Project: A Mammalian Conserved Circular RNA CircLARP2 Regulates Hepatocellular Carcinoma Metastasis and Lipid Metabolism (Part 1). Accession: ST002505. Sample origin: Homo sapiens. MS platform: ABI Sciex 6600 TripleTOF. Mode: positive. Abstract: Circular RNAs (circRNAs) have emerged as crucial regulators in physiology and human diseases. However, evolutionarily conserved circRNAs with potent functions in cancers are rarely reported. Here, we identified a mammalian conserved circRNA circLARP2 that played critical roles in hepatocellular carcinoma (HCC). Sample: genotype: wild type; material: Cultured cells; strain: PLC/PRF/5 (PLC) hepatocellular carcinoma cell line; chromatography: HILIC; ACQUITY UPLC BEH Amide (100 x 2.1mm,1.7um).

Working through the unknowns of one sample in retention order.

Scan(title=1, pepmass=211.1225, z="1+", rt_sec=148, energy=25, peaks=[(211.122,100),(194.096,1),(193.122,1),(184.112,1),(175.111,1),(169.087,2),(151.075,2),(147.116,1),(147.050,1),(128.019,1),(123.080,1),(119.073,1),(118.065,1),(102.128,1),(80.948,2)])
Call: Ion formula probably C14H15N2+.

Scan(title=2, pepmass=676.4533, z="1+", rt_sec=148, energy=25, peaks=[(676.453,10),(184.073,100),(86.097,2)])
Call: Ion C35H67NO9P+, likely [M+H]+ of C35H66NO9P; structure open. Likely class: Glycerophospholipids.
Fragment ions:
676.453: C35H67NO9P+ precursor
184.073: C5H15NO4P+

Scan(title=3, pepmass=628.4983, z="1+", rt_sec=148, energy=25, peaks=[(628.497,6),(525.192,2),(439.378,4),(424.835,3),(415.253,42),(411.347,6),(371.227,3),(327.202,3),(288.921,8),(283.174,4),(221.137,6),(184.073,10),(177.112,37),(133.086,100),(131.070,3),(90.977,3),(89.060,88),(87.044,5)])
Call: [M+NH4]+ of C32H66O10; a weak lead is CCCCCCCCCCCCCCOCCOCCOCCOCCOCCOCCOCCOCCOCCO or something close to it. Likely class: Organooxygen compounds.
Ranked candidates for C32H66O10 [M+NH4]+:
CCCCCCCCCCCCCCOCCOCCOCCOCCOCCOCCOCCOCCOCCO, p=0.64
none of these, p=0.36
Fragment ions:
628.497: C32H70NO10+ precursor
415.253: C18H39O10+
283.174: C12H27O7+
177.112: C8H17O4+
133.086: C6H13O3+
89.060: C4H9O2+
87.044: C4H7O2+

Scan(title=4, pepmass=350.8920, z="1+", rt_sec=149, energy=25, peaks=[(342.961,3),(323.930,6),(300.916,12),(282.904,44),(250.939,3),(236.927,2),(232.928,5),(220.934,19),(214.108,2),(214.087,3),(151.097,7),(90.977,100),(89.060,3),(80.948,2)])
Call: Reads as inorganic or metal-containing ion.

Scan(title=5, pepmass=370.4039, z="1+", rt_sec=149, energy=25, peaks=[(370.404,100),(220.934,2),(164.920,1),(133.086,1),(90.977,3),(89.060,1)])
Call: Fragments with one fitting formula: 133.086 C6H13O3+, 89.060 C4H9O2+. Commonly read as 133.086 (polyethylene glycol unit), 89.060 (polyethylene glycol unit), though other structures fit. No formula scored well. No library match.

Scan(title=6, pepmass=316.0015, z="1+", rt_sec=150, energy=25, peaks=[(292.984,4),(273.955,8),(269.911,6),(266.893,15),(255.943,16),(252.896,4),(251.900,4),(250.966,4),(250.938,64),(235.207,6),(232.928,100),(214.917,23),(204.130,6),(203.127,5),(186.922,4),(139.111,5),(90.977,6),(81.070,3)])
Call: Reads as inorganic or metal-containing ion.

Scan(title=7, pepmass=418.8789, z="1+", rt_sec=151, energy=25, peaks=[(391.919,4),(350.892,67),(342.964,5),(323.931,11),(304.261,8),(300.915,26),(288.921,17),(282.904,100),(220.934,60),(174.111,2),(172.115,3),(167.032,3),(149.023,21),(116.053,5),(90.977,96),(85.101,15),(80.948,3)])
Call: Reads as inorganic or metal-containing ion.

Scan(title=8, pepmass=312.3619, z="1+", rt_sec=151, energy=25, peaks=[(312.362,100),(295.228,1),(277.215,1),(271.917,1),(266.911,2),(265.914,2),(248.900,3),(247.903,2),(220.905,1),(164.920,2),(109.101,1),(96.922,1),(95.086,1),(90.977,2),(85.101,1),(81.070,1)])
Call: Fragments with one fitting formula: 109.101 C8H13+, 95.086 C7H11+, 85.101 C6H13+, 81.070 C6H9+. No formula scored well. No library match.
